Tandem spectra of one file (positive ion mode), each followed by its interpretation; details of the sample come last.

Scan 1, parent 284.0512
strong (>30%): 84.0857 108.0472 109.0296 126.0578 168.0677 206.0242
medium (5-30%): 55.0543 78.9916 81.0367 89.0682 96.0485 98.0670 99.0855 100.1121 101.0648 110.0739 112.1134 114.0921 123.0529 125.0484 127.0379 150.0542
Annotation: Ion formula C8H15NO8P+; adduct and structure open. This ion alone may not settle the call. Some main peaks are unassigned, so the spectrum may be mixed. tR 433 s.

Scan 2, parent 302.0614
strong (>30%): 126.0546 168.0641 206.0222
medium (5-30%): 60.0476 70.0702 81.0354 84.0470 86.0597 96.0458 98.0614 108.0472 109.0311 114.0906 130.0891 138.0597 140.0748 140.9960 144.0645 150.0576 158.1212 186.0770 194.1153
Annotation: [M+H]+ of C8H16NO9P; best candidate, uncertain: N-Acetyl-D-Glucosamine 6-Phosphate, CC(=O)NC1C(O)OC(COP(=O)(O)O)C(O)C1O. Class: Organooxygen compounds. tR 433 s.
Possible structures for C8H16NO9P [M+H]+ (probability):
- N-Acetyl-D-Glucosamine 6-Phosphate, CC(=O)NC1C(O)OC(COP(=O)(O)O)C(O)C1O 0.69
- CC(=O)NC(C=O)C(O)C(O)C(O)COP(=O)(O)O 0.03
- other 0.28
Peaks:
- m/z 206.0222 C6H9NO5P+ (C2H8O4 lost)
- m/z 150.0576 C8H8NO2+
- m/z 140.9960 C2H6O5P+
- m/z 126.0546 C6H8NO2+
- m/z 98.0614 C5H8NO+
- m/z 96.0458 C5H6NO+
- m/z 86.0597 C4H8NO+
- m/z 81.0354 C5H5O+

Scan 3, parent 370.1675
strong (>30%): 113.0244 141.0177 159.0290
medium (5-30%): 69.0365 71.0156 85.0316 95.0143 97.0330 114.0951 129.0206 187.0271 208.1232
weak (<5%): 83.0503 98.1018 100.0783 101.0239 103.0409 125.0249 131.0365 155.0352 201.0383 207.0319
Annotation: Low-mass fragments fit 113.0244 C5H5O3+, 95.0143 C5H3O2+. tR 433 s.

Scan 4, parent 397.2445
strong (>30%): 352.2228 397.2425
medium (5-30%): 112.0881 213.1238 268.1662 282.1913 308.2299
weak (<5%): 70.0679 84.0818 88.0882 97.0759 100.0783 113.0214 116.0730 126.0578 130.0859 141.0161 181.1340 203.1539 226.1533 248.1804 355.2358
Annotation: Neutral losses: C2H2O to 355.2358. Low-mass fragments fit 116.0730 C5H10NO2+, 88.0882 C3H10N3+, 84.0818 C5H10N+. tR 433 s.

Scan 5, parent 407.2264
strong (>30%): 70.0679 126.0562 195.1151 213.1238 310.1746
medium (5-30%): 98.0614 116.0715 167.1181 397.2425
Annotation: Likely formula C20H30N4O5 ([M+H]+, ion C20H31N4O5+). tR 433 s.
Possible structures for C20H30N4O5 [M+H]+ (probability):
- O=C(O)C1CCCN1C(=O)C1CCCN1C(=O)C1CCCN1C(=O)C1CCCN1 (in silico) 0.22
- O=C(OC(=O)C1CCCN1C(=O)C1CCCN1)C1CCCN1C(=O)C1CCCN1 0.04
- other 0.74
Peaks:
- m/z 213.1238 C10H17N2O3+
- m/z 195.1151 C10H15N2O2+
- m/z 167.1181 C9H15N2O+
- m/z 126.0562 C6H8NO2+
- m/z 116.0715 C5H10NO2+
- m/z 98.0614 C5H8NO+

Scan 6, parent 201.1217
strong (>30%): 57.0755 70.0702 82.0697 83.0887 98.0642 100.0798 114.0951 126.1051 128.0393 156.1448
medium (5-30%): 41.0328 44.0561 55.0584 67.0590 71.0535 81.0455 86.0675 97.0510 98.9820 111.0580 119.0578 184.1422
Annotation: Unknown. tR 434 s.

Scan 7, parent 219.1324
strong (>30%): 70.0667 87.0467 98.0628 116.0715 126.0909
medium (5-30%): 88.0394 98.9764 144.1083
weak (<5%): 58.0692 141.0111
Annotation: Best ion formula, uncertain: C9H19N2O4+. tR 434 s.
Peaks:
- m/z 126.0909 C7H12NO+ (C2H7NO3 lost)
- m/z 116.0715 C5H10NO2+
- m/z 88.0394 C3H6NO2+
- m/z 70.0667 C4H8N+

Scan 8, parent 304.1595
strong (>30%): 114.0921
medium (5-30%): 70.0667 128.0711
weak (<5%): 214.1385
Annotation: Low-mass fragments fit 70.0667 C4H8N+. tR 434 s.

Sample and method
Species: Haliotis discus hannai
Mass spectrometer: ABI Sciex 5600 TripleTOF
Material: hepatopancreas
Acclimation: 30 °C for 62 days
Method: positive ion mode, HILIC
Treatment: 31 °C acute heat for 3 hours
This injection: chromatography: HILIC; Acquity UPLC BEH Amide (100 x 2.1mm, 1.7µm); heat exposure: group H exposure to 31°C for 3hours
Study: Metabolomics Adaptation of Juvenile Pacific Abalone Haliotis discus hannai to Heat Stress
